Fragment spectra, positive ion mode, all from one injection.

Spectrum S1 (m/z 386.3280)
{"ions": {"87.052": 6, "108.044": [9, "C6H6NO+"], "126.058": 7, "126.127": [6, "C8H16N+"], "245.068": 6, "254.294": 8, "266.279": 14, "267.284": 7, "268.283": 6, "284.297": [18, "C18H38NO+ loss of C4H6O3"], "289.244": 6, "308.295": [13, "C20H38NO+ loss of C2H6O3"], "312.188": 6, "320.175": 5, "321.241": 6, "324.329": 5, "326.304": [100, "C20H40NO2+ loss of C2H4O2"], "327.307": 28, "366.293": 6, "367.241": 6, "368.317": [19, "C22H42NO3+ loss of H2O"], "386.325": [8, "C22H44NO4+ precursor"]}}
Annotation: Ion formula probably C22H44NO4+. Estimated probability 0.86. Eluted at 41.8 min.

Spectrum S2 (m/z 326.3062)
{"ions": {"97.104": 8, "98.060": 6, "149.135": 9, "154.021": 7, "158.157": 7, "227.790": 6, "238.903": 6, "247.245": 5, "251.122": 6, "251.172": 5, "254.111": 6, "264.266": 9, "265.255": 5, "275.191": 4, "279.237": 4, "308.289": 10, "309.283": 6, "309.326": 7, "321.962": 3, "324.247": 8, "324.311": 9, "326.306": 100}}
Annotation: Ion formula probably C20H40NO2+. Eluted at 40.4 min.

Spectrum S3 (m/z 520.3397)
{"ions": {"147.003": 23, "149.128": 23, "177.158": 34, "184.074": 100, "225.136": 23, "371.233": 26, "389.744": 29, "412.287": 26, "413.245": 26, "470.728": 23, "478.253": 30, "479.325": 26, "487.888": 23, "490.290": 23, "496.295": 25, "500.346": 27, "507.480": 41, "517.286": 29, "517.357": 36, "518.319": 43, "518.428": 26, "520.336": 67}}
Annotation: Ion formula probably C26H51NO7P+. Much of the strong signal is not assigned to this ion. Eluted at 32.9 min.

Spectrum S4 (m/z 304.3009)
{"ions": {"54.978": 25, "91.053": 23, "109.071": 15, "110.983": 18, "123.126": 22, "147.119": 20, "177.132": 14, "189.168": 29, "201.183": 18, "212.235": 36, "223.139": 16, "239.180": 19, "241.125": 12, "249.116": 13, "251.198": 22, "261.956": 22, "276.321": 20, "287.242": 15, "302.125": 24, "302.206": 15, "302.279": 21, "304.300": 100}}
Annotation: Ion formula probably C21H38N+. This scan alone may not settle the call. Much of the strong signal is not assigned to this ion. Eluted at 36.8 min.

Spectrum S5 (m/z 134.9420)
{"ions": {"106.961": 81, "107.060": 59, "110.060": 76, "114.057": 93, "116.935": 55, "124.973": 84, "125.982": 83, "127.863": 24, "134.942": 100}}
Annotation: Reads as inorganic or metal-containing ion. Estimated probability 0.65. Eluted at 9.1 min.

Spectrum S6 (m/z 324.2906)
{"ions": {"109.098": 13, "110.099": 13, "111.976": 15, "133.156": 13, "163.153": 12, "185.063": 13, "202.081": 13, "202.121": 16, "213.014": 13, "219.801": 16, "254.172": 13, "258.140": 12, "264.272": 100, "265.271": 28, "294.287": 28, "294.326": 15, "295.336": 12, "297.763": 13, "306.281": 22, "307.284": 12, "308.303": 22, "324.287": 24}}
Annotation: Ion formula probably C20H38NO2+. Much of the strong signal is not assigned to this ion. Eluted at 40.4 min.

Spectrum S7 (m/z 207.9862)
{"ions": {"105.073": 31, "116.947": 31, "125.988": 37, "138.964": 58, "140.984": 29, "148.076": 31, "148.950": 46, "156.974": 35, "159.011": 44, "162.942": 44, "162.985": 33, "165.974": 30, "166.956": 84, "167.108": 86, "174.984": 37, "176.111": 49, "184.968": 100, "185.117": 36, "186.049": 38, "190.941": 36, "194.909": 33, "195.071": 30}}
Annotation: Reads as inorganic or metal-containing ion. Estimated probability 0.65. Eluted at 48.1 min.

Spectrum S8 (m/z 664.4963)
{"ions": {"95.083": 15, "123.112": 18, "137.136": 20, "163.143": 15, "202.132": 15, "215.025": 15, "221.132": 18, "239.122": 17, "257.161": 19, "334.255": [20, "C24H32N+"], "339.328": [15, "C22H43O2+"], "346.286": 15, "440.192": 15, "523.474": [100, "C33H63O4+ loss of C2H8NO4P"], "524.475": 65, "524.541": [20, "C34H70NO2+ loss of CHO6P"], "525.483": 19, "661.423": 30, "661.474": 27, "661.523": 19, "662.450": 42, "664.499": 36}}
Annotation: Probably PE 30:0, C35H70NO8P, as [M+H]+. Estimated probability 0.74. Eluted at 43.6 min.

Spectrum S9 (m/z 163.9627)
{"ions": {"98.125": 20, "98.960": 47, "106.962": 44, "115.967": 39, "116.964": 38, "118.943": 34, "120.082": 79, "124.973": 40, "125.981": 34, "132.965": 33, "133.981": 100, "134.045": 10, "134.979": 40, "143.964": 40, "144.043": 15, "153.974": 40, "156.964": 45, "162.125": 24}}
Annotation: Reads as inorganic or metal-containing ion. Estimated probability 0.65. Eluted at 49.1 min.

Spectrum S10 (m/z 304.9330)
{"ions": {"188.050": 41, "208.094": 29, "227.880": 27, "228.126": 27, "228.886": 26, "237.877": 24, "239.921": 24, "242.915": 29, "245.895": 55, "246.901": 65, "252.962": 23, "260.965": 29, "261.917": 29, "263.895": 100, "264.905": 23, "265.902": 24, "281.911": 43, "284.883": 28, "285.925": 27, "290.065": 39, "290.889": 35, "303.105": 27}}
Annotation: Reads as inorganic or metal-containing ion. Estimated probability 0.65. Eluted at 49.7 min.

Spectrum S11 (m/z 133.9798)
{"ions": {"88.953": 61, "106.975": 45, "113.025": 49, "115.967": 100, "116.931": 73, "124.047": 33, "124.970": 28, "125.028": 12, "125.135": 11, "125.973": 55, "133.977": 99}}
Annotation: Reads as inorganic or metal-containing ion. Estimated probability 0.65. Eluted at 12.3 min.

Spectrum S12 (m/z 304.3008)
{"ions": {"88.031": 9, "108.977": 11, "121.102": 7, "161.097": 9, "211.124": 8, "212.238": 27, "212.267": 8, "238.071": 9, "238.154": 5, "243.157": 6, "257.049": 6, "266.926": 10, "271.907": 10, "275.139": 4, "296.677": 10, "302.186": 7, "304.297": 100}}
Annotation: [M]+ of C21H38N; a weak lead is Benzododecinium, CCCCCCCCCCCC[N+](C)(C)Cc1ccccc1 or something close to it. Eluted at 42.3 min.

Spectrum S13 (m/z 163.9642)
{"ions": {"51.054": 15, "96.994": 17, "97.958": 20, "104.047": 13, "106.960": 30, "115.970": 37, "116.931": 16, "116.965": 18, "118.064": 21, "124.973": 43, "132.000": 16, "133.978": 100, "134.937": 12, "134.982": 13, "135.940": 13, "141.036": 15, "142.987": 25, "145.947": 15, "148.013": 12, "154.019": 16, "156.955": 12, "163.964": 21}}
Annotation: Reads as inorganic or metal-containing ion. Estimated probability 0.80. Eluted at 12.2 min.

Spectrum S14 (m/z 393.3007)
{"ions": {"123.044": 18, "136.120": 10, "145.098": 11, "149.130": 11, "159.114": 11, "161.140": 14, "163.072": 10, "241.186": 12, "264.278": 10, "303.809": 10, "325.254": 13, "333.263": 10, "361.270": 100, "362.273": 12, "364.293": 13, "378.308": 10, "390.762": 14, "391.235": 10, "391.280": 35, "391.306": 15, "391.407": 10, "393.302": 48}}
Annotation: Ion formula probably C24H41O4+. Eluted at 40.3 min.

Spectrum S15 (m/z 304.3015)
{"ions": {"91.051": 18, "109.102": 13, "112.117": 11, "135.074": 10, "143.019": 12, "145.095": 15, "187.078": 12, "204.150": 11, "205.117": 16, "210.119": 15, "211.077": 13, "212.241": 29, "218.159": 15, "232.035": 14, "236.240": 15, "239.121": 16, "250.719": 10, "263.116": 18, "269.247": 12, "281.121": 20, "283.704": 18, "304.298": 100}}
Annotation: Ion formula probably C21H38N+. Much of the strong signal is not assigned to this ion. Eluted at 36.6 min.

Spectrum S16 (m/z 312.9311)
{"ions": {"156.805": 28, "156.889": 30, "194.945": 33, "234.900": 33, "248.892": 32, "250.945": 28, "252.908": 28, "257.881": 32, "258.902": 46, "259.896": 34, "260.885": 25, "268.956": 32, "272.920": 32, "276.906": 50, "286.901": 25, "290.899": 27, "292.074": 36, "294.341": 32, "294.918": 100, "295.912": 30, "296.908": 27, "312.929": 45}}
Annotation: Reads as inorganic or metal-containing ion. Estimated probability 0.65. Eluted at 49.3 min.

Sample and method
Source: Mus musculus
Acquired on: maXis
Study design: Mass spectrometry of mouse samples from a maternal immune stimulation model of autism. Samples cover feces, intestine, cecum, brain and serum, plus plant feed and control runs.
Material: feces
Data set: Autism MIA mouse model 20140808
MassIVE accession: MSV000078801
